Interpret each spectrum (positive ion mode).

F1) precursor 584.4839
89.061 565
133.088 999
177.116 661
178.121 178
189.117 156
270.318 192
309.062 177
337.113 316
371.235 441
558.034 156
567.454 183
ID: Losses from the precursor: NH3 to 567.454. Fragments with one fitting formula: 89.061 C4H9O2+. It comes off at 8.0 min.

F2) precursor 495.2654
85.103 20
89.061 19
133.087 34
327.072 91
383.139 379 C22H24O4P+
384.138 42
439.202 633 C26H32O4P+ (loss of C4H8)
440.207 203
441.204 20
493.339 78
495.267 999 C30H40O4P+ (precursor)
ID: Tentatively tris(4-tert-butylphenyl) phosphate, CC(C)(C)c1ccc(OP(=O)(Oc2ccc(C(C)(C)C)cc2)Oc2ccc(C(C)(C)C)cc2)cc1 (C30H39O4P, [M+H]+). Class: Organic phosphoric acids and derivatives. A better scan would help confirm this. It comes off at 8.0 min.
Candidates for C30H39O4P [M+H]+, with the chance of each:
  tris(4-tert-butylphenyl) phosphate, CC(C)(C)c1ccc(OP(=O)(Oc2ccc(C(C)(C)C)cc2)Oc2ccc(C(C)(C)C)cc2)cc1, p=0.57
  Tris(tert-butylphenyl) phosphate, CC(C)(C)c1ccccc1OP(=O)(Oc1ccccc1C(C)(C)C)Oc1ccccc1C(C)(C)C, p=0.03
  tris(3-tert-butylphenyl) phosphate, CC(C)(C)c1cccc(OP(=O)(Oc2cccc(C(C)(C)C)c2)Oc2cccc(C(C)(C)C)c2)c1, p=0.03
  not listed, p=0.37

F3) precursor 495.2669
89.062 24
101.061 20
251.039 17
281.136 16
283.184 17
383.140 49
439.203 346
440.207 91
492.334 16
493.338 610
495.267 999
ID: Composition C30H40O4P+; not identified further. A better scan would help confirm this. It comes off at 8.0 min.

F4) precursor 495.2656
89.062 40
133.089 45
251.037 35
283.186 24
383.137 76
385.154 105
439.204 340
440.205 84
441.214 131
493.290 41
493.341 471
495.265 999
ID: Tentative composition C30H40O4P+. A better scan would help confirm this. It comes off at 8.1 min.

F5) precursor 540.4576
85.103 232 C6H13+
89.061 781
90.063 87
97.066 77 C6H9O+
97.102 70 C7H13+
115.078 393
117.094 115
127.150 77 C9H19+
133.088 999
141.169 128
149.061 118 C9H9O2+
177.116 485
197.231 110
209.122 91
239.152 114 C11H19N4O2+
241.259 134
285.286 80
311.189 73
327.206 135 C15H27N4O4+
497.288 75
523.425 247 C29H55N4O4+ (loss of NH3)
524.435 99
540.458 101
ID: Tentative composition C29H58N5O4+. The call may need more than this one scan. It comes off at 8.1 min.

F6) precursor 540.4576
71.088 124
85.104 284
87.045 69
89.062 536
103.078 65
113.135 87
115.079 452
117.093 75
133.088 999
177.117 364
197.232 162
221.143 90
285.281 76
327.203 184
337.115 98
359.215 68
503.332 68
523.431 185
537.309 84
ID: Tentative composition C29H58N5O4+. The call may need more than this one scan. It comes off at 8.1 min.

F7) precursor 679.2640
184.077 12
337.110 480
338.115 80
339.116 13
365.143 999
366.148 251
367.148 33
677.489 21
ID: Candidate ion formulas, none certain: C33H43O15+ 0.44. It comes off at 8.1 min.

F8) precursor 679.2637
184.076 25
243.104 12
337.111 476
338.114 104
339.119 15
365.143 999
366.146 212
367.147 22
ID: Candidate ion formulas, none certain: C33H43O15+ 0.43. It comes off at 8.2 min.

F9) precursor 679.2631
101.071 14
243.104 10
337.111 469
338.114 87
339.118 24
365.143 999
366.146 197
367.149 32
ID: Candidate ion formulas, none certain: C33H43O15+ 0.42. It comes off at 8.2 min.

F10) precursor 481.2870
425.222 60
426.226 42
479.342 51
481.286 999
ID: Tentative composition C32H37N2O2+. A better scan would help confirm this. It comes off at 8.2 min.

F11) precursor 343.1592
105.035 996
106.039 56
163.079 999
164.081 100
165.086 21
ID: Composition C20H23O5+; not identified further. A better scan would help confirm this. Some main peaks are unassigned, so the spectrum may be mixed. It comes off at 8.3 min.

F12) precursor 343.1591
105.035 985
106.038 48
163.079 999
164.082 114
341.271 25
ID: Composition C20H23O5+; not identified further. A better scan would help confirm this. It comes off at 8.3 min.

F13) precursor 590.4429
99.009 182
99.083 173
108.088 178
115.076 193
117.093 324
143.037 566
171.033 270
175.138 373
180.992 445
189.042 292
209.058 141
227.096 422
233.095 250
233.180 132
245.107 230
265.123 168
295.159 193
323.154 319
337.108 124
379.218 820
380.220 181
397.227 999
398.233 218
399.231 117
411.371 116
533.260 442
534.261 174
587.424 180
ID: Fragments with one fitting formula: 117.093 C6H13O2+, 99.009 C4H3O3+. It comes off at 8.3 min.

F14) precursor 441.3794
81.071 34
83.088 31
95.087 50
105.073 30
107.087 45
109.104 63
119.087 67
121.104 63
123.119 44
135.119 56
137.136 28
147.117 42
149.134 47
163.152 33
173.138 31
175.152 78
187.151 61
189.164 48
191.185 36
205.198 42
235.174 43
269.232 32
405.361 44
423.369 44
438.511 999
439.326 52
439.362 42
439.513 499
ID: Composition C30H49O2+; not identified further. A better scan would help confirm this. Some main peaks are unassigned, so the spectrum may be mixed. It comes off at 8.4 min.

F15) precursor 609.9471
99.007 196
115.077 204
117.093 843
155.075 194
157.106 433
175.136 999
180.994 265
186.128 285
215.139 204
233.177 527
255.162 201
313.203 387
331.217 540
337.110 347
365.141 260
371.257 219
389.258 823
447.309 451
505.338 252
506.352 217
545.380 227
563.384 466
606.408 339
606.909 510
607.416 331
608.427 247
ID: Fragments with one fitting formula: 117.093 C6H13O2+, 115.077 C6H11O2+. It comes off at 8.4 min.

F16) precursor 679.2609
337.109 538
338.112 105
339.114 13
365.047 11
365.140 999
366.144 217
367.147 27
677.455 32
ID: Candidate ion formulas, none certain: C33H43O15+ 0.37; C31H44NaO15+ 0.10. It comes off at 8.7 min.

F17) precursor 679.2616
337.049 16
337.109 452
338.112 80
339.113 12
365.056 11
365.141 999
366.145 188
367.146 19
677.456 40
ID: Candidate ion formulas, none certain: C33H43O15+ 0.41; C31H44NaO15+ 0.09. It comes off at 8.7 min.

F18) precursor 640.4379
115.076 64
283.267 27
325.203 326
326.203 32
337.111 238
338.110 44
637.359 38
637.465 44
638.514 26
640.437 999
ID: Candidate ion formulas, none certain: C35H63NO7P+ 0.27. It comes off at 8.8 min.

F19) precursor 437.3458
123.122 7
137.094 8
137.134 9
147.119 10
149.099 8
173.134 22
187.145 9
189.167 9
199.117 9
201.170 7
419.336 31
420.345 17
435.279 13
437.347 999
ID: Composition C30H45O2+; not identified further. A better scan would help confirm this. It comes off at 8.9 min.

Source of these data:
Organism: Homo sapiens
Mass spectrometer: maXis
Preparation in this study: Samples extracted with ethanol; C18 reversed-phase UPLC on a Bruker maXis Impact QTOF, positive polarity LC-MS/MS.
Material: oral cavity swab
Method: C18 RP-UPLC maXis Impact positive mode
Clinical group: healthy late preterm infant
Tags: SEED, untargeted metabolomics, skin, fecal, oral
